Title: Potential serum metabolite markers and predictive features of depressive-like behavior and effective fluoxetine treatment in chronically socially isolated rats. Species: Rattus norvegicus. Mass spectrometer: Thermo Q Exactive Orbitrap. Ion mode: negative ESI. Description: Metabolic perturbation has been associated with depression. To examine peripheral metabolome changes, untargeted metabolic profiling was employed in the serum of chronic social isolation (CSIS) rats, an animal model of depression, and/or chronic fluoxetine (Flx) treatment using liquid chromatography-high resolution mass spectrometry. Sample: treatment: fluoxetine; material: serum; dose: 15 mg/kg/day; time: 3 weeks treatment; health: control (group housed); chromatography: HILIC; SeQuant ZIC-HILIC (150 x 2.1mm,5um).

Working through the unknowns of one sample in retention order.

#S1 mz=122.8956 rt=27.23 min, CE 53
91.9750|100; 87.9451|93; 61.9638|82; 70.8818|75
Likely inorganic or metal-containing ion.

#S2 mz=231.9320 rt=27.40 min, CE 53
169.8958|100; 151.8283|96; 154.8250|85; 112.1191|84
Likely inorganic or metal-containing ion.

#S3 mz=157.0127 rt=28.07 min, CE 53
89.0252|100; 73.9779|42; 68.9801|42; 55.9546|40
Likely inorganic or metal-containing ion.

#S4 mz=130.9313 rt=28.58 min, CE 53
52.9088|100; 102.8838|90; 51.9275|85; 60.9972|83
Likely inorganic or metal-containing ion. The spectrum may be mixed.

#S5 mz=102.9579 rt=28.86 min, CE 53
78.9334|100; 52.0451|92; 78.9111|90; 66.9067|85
Likely inorganic or metal-containing ion. The spectrum may be mixed.

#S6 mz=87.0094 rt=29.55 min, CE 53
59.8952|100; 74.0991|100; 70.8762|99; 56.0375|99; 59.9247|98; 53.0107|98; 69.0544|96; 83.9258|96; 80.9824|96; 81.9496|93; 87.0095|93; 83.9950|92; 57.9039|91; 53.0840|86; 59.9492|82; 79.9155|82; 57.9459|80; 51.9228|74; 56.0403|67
Likely inorganic or metal-containing ion.

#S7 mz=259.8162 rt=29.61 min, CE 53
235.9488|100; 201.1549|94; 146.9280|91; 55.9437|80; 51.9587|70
Likely inorganic or metal-containing ion.

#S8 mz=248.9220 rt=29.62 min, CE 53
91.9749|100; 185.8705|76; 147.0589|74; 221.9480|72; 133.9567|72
Likely inorganic or metal-containing ion.
